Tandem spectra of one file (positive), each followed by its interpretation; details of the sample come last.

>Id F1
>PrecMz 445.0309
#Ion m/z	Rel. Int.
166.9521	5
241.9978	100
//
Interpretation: Candidate ion formulas, none certain: C20H14O10P+ 0.21. Retention time: 247 s.

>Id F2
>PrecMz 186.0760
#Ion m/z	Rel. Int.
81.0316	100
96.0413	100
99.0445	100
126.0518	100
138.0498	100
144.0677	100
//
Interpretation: Ion formula C8H12NO4+; adduct and structure open. Some main peaks are unassigned, so the spectrum may be mixed. Retention time: 245 s.

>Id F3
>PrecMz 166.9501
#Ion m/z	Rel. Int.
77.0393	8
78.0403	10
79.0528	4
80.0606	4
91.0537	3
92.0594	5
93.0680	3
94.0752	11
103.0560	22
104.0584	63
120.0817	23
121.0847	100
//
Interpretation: No annotation. The spectrum may be mixed. Retention time: 249 s.

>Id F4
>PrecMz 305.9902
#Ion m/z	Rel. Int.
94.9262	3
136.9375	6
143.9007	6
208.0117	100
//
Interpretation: Ion C7H11NNaO7P2+, likely [M+Na]+ of C7H11NO7P2; structure open. A better scan would help confirm this. Estimated probability 0.76. Retention time: 252 s.
Assigned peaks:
208.0117 = C7H8NNaO3P+ loss of H3PO4
Candidates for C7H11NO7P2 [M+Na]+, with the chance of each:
Risedronate, O=P(O)(O)C(O)(Cc1cccnc1)P(=O)(O)O, p=23%
(1-phosphonooxy-2-pyridin-3-ylethyl)phosphonic acid, O=P(O)(O)OC(Cc1cccnc1)P(=O)(O)O, p=10%
O=P(O)(O)OC(Cc1ccccn1)P(=O)(O)O (in silico), p=3%
something else, p=64%

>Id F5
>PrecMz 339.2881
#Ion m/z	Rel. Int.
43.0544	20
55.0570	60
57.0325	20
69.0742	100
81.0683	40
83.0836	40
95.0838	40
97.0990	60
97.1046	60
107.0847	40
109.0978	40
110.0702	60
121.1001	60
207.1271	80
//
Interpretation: Ion formula C21H39O3+; adduct and structure open. Some main peaks are unassigned, so the spectrum may be mixed. Retention time: 236 s.

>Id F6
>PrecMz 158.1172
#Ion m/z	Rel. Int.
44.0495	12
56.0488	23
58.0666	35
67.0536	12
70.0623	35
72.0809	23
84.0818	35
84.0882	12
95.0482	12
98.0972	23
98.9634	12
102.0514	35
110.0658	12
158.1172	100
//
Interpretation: Ion formula probably C8H16NO2+. Estimated probability 0.78. Retention time: 236 s.
Assigned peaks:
158.1172 = C8H16NO2+ (precursor)
98.0972 = C6H12N+ loss of C2H4O2
95.0482 = C6H7O+ loss of C2H9NO
84.0818 = C5H10N+ loss of C3H6O2
72.0809 = C4H10N+ loss of C4H6O2
67.0536 = C5H7+ loss of C3H9NO2
56.0488 = C3H6N+ loss of C5H10O2
44.0495 = C2H6N+ loss of C6H10O2

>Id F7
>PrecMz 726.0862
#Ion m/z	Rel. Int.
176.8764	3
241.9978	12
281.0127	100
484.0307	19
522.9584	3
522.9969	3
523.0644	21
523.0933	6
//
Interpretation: Candidate ion formulas, none certain: C32H25NO17P+ 0.23. Retention time: 249 s.

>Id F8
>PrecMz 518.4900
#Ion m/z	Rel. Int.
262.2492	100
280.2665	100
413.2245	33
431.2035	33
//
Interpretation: Ion formula probably C34H64NO2+. Some main peaks are unassigned, so the spectrum may be mixed. Retention time: 238 s.

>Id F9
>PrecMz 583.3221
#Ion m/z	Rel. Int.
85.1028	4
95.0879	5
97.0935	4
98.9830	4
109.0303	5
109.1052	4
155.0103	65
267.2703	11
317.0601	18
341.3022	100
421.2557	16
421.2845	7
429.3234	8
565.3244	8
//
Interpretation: Likely the lipid LPI 18:0 (C27H53O12P, [M+H-H2O]+). Estimated probability 0.77. Retention time: 241 s.
Assigned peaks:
429.3234 = C24H45O6+ loss of C3H7O5P
421.2845 = C25H42O3P+ loss of C2H10O8
421.2557 = C24H37O6+ loss of C3H15O5P
341.3022 = C21H41O3+
267.2703 = C18H35O+
155.0103 = C3H8O5P+

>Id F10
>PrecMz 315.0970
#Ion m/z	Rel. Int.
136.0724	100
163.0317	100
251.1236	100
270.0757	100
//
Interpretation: Ion C11H20N2NaO5S+, likely [M+Na]+ of C11H20N2O5S; structure open. Another ion of the same compound would help confirm this. Estimated probability 0.82. Retention time: 241 s.
Assigned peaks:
270.0757 = C10H17NNaO4S+ loss of CH3NO
136.0724 = C6H11NNaO+ loss of C5H9NO4S

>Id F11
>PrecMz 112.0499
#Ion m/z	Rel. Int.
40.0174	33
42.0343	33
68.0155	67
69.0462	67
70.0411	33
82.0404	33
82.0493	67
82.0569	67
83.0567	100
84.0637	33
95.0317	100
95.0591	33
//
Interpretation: Ion formula C4H6N3O+; adduct and structure open. A better scan would help confirm this. Some main peaks are unassigned, so the spectrum may be mixed. Retention time: 235 s.

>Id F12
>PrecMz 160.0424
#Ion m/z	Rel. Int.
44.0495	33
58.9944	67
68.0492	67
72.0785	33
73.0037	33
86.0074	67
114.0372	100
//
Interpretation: Ion formula probably C6H10NO2S+. Estimated probability 0.89. Retention time: 241 s.
Assigned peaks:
114.0372 = C5H8NS+ loss of CH2O2
68.0492 = C4H6N+ loss of C2H4O2S
58.9944 = C2H3S+ loss of C4H7NO2
44.0495 = C2H6N+ loss of C4H4O2S

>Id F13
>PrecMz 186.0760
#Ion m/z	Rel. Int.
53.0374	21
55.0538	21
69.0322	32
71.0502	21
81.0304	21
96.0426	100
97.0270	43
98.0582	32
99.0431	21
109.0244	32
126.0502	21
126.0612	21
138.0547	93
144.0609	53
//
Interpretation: Ion formula C8H12NO4+; adduct and structure open. A better scan would help confirm this. Retention time: 251 s.

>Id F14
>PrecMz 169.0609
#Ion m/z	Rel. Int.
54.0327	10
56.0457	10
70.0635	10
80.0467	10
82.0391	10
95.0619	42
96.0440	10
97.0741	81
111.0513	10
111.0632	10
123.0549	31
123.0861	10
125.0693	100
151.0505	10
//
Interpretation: Ion formula probably C7H9N2O3+. Possibly formed in the source. Retention time: 242 s.

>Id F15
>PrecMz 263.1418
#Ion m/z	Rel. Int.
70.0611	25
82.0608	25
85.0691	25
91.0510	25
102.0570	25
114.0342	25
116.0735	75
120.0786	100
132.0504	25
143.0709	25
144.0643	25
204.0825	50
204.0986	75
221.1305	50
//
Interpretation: Ion formula probably C11H21N2O5+. The selected precursor is its M+2 isotope peak. Retention time: 237 s.

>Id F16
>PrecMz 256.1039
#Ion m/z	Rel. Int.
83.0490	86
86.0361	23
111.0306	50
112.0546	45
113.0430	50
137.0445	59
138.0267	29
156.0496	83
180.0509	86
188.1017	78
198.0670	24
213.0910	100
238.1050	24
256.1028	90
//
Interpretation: Ion formula probably C9H14N5O4+. Another ion of the same compound would help confirm this. Estimated probability 0.86. Retention time: 238 s.
Assigned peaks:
256.1028 = C9H14N5O4+ (precursor)
188.1017 = C7H14N3O3+ loss of C2N2O
180.0509 = C6H6N5O2+ loss of C3H8O2
137.0445 = C5H5N4O+ loss of C4H9NO3
83.0490 = C5H7O+ loss of C4H7N5O3

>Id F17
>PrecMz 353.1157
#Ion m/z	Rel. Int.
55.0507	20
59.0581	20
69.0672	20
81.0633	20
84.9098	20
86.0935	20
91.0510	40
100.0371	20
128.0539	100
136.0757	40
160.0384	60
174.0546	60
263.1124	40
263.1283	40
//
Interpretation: Candidate ion formulas, none certain: C16H21N2O5S+ 0.23. Retention time: 241 s.

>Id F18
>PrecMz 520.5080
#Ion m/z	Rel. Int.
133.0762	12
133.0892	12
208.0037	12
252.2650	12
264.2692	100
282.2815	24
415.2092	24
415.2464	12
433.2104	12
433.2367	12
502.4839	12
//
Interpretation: Ion formula C34H66NO2+; adduct and structure open. Retention time: 238 s.

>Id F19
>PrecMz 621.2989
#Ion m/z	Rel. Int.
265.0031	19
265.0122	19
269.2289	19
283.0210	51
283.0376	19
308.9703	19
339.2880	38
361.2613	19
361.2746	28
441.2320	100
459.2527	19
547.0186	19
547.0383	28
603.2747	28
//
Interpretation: Ion formula C27H51NaO12P+; adduct and structure open. A better scan would help confirm this. Retention time: 243 s.

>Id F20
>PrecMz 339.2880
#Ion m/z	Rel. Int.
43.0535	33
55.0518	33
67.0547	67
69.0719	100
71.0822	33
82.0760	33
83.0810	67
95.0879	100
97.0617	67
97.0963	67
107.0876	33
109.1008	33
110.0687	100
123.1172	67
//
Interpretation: Ion formula C21H39O3+; adduct and structure open. Some main peaks are unassigned, so the spectrum may be mixed. Retention time: 237 s.

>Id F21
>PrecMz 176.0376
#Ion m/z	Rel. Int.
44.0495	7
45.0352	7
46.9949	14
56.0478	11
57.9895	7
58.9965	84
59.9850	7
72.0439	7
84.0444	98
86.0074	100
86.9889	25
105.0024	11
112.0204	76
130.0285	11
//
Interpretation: Ion formula probably C6H10NO3S+. This spectrum alone may not be enough to confirm it. Retention time: 241 s.

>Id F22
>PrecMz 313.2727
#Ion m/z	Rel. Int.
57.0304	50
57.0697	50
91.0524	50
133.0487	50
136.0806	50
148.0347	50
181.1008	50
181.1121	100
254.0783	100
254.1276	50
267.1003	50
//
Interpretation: Ion formula C19H37O3+; adduct and structure open. Possibly formed in the source. Some main peaks are unassigned, so the spectrum may be mixed. Retention time: 240 s.

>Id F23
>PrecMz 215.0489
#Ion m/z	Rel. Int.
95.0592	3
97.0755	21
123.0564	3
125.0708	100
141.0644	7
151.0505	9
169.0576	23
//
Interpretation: Ion formula probably C8H11N2O3S+. Estimated probability 0.80. Retention time: 242 s.
Assigned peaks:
151.0505 = C7H7N2O2+ loss of CH4OS
141.0644 = C6H9N2O2+ loss of C2H2OS
125.0708 = C6H9N2O+ loss of C2H2O2S
97.0755 = C5H9N2+ loss of C3H2O3S

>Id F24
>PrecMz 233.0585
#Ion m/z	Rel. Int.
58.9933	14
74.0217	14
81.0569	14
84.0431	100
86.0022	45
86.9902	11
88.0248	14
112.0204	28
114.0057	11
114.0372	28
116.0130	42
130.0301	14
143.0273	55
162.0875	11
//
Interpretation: Ion formula probably C8H13N2O4S+. Estimated probability 0.82. Retention time: 235 s.
Assigned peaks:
143.0273 = C5H7N2OS+ loss of C3H6O3
114.0372 = C5H8NS+ loss of C3H5NO4
112.0204 = C5H6NS+ loss of C3H7NO4
86.9902 = C3H3OS+ loss of C5H10N2O3
84.0431 = C4H6NO+ loss of C4H7NO3S

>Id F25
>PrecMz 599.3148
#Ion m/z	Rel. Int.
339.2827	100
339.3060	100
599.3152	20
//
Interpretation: Ion C27H52O12P+, likely [M+H]+ of C27H51O12P; structure open. Class: Glycerophospholipids. A better scan would help confirm this. Estimated probability 0.92. Retention time: 237 s.
Assigned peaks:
599.3152 = C27H52O12P+ (precursor)
339.3060 = C25H39+

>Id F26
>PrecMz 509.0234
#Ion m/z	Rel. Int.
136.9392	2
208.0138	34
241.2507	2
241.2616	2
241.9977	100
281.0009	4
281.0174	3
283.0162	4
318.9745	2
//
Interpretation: Candidate ion formulas, none certain: C20H14ClN2O12+ 0.10. Retention time: 251 s.

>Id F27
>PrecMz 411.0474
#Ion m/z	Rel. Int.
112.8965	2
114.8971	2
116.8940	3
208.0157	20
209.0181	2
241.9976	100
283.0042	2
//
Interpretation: Candidate ion formulas, none certain: C16H15N2O9S+ 0.29. Retention time: 251 s.

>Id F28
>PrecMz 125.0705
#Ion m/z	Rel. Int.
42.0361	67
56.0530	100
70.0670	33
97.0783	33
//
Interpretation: Ion C6H9N2O+, likely [M+H]+ of C6H8N2O; structure open. Some main peaks are unassigned, so the spectrum may be mixed. Retention time: 242 s.

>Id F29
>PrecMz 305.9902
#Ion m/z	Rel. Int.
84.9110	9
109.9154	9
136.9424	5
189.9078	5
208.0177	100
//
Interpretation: Ion formula probably C7H11NNaO7P2+. A better scan would help confirm this. Some main peaks are unassigned, so the spectrum may be mixed. Retention time: 251 s.

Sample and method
Species: Homo sapiens
Instrument: ABI Sciex 6600 TripleTOF
Material: Cultured cells
Strain: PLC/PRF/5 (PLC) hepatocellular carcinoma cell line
Genotype: circLARP2 knockout
Run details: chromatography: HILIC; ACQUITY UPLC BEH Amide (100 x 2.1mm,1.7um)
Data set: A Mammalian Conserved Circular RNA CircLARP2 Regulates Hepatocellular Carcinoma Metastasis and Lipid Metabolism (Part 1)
